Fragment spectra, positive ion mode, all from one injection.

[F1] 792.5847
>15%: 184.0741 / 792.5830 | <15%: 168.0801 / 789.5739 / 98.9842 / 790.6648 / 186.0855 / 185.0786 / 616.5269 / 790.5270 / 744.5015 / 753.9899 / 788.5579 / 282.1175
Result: Likely the lipid PC O-38:6 (C46H82NO7P, [M+H]+). Estimated probability 0.79. RT 640 s.
Peaks:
98.9842 = H4O4P+
184.0741 = C5H15NO4P+
792.5830 = C46H83NO7P+ (precursor)

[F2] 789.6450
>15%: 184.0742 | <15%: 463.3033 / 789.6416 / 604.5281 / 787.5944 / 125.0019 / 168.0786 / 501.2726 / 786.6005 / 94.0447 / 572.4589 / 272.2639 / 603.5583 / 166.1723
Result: Ion formula probably C44H90N2O7P+. Estimated probability 0.75. RT 607 s.
Peaks:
168.0786 = C5H15NO3P+
184.0742 = C5H15NO4P+
789.6416 = C44H90N2O7P+ (precursor)

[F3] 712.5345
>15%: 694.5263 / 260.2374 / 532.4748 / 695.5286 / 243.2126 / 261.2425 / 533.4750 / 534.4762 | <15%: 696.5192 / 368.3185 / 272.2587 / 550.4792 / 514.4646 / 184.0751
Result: Tentatively the lipid HexCer 34:3;O3 (C40H73NO9, [M+H]+). Estimated probability 0.65. RT 634 s.
Peaks:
184.0751 = C12H10NO+
243.2126 = C18H27+
260.2374 = C18H30N+
272.2587 = C16H34NO2+
368.3185 = C22H42NO3+
514.4646 = C34H60NO2+ (loss of C6H14O7)
532.4748 = C34H62NO3+ (loss of C6H12O6)
534.4762 = C30H64NO6+ (loss of C10H10O3)
694.5263 = C40H72NO8+ (loss of H2O)

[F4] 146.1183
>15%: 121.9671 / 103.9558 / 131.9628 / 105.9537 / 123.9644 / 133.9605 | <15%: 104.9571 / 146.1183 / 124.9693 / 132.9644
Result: Reads as inorganic or metal-containing ion. Estimated probability 0.80. RT 766 s.

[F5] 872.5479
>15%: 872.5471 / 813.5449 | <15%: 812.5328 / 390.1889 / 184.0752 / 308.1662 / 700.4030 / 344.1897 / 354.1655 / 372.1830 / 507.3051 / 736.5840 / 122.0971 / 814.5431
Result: Precursor loses C2H4O2 to 812.5328. Low-mass fragments fit 122.0971 C8H12N+. RT 656 s.

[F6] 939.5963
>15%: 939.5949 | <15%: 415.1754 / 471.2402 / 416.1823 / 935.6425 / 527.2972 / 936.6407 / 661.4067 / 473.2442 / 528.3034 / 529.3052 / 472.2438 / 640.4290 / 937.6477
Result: Tentatively CC(C)(C)c1cc(CCC(=O)OCC(CO)(COC(=O)CCc2cc(C(C)(C)C)c(O)c(C(C)(C)C)c2)COC(=O)CCc2cc(C(C)(C)C)c(O)c(C(C)(C)C)c2)cc(C(C)(C)C)c1O or a related isomer (C56H84O10, [M+Na]+). Estimated probability 0.51. RT 646 s.
Candidates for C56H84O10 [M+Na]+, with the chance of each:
CC(C)(C)c1cc(CCC(=O)OCC(CO)(COC(=O)CCc2cc(C(C)(C)C)c(O)c(C(C)(C)C)c2)COC(=O)CCc2cc(C(C)(C)C)c(O)c(C(C)(C)C)c2)cc(C(C)(C)C)c1O: 0.38
COCC(COC(=O)CCc1cc(C(C)C)c(O)c(C(C)(C)C)c1)(COC(=O)CCc1cc(C(C)(C)C)c(O)c(C(C)(C)C)c1)COC(=O)CCc1cc(C(C)(C)C)c(O)c(C(C)(C)C)c1: 0.05
other: 0.57
Peaks:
473.2442 = C32H34NaO2+
939.5949 = C56H84NaO10+ (precursor)

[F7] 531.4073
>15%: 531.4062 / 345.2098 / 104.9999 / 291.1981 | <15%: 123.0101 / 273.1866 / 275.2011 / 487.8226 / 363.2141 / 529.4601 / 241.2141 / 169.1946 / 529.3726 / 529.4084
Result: Likely CCCCCCCCCCCCOC(=O)CCSCCC(=O)OCCCCCCC(O)CCCCC or a close isomer (C30H58O5S, [M+H]+). Likely class: Carboxylic acids and derivatives. Estimated probability 0.71. RT 687 s.
Candidates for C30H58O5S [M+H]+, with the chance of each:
Didodecyl 3,3'-sulphinylbispropionate, CCCCCCCCCCCCOC(=O)CC[S+]([O-])CCC(=O)OCCCCCCCCCCCC: 0.15
CCCCCCCCCCCCOC(=O)CCSCCC(=O)OCCCCCCC(O)CCCCC: 0.12
CCCCCCCCCCCCOC(=O)CCSCCC(=O)OCCCCCCCCCCCCO (in silico): 0.11
other: 0.62
Peaks:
104.9999 = C3H5O2S+
123.0101 = C3H7O3S+
169.1946 = C12H25+
275.2011 = C18H27O2+
345.2098 = C18H33O4S+ (loss of C12H26O)
531.4062 = C30H59O5S+ (precursor)

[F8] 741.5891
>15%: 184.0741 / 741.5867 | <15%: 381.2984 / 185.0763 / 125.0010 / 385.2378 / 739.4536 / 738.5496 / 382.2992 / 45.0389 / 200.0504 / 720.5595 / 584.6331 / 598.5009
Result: Ion formula probably C42H82N2O6P+. Likely class: Sphingolipids. Estimated probability 0.81. RT 597 s.
Peaks:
125.0010 = C2H6O4P+
184.0741 = C5H15NO4P+
741.5867 = C42H82N2O6P+ (precursor)

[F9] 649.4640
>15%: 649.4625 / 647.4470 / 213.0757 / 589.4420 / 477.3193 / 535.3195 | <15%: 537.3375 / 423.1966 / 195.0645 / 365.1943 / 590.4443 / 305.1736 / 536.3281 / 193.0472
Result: Precursor loses C2H4O2 to 589.4420. RT 699 s.

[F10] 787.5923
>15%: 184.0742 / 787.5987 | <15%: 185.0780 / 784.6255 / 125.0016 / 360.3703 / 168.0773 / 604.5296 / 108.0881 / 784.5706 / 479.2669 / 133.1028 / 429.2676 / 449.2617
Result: Ion formula probably C43H84N2O8P+. RT 595 s.
Peaks:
184.0742 = C5H15NO4P+
604.5296 = C38H70NO4+ (loss of C5H14NO4P)
787.5987 = C43H84N2O8P+ (precursor)

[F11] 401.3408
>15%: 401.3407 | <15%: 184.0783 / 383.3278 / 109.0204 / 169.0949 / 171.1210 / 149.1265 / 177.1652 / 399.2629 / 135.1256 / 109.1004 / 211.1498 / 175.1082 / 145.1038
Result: Likely formula C27H44O2 ([M+H]+, ion C27H45O2+). RT 615 s.

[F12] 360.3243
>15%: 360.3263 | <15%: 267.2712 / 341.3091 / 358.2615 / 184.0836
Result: Composition C22H43NNaO+; not identified further. This ion alone may not settle the call. RT 637 s.

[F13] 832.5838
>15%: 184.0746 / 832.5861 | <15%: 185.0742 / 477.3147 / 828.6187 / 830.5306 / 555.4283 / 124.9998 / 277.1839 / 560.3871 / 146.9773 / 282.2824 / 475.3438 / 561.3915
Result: Likely formula C48H82NO8P ([M+H]+, ion C48H83NO8P+). Likely class: Glycerophospholipids. Estimated probability 0.93. RT 623 s.
Peaks:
124.9998 = C2H6O4P+
475.3438 = C29H47O5+
477.3147 = C28H46O4P+
560.3871 = C33H55NO4P+
561.3915 = C30H58O7P+
832.5861 = C48H83NO8P+ (precursor)

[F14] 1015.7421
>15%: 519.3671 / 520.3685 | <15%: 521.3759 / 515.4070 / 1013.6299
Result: Ion formula probably C58H104NaO12+. Estimated probability 0.60. RT 666 s.

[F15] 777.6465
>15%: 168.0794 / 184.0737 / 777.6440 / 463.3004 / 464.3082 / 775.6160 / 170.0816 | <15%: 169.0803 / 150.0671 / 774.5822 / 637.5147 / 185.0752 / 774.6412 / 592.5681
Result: Ion formula probably C43H90N2O7P+. Estimated probability 0.75. RT 606 s.
Peaks:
168.0794 = C5H15NO3P+
184.0737 = C5H15NO4P+
592.5681 = C38H74NO3+ (loss of C5H16NO4P)
637.5147 = C35H74O7P+ (loss of C8H16N2)
777.6440 = C43H90N2O7P+ (precursor)

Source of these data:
Organism or sample type: Tunicata
Acquired on: Bruker Maxis qTOF
Preparation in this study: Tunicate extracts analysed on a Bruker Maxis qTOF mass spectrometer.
Setting: South Africa marine collection
Method: Bruker Maxis qTOF
Material: tunicate extract
Dataset: South African Tunicate Collection
Tags: Tunicates
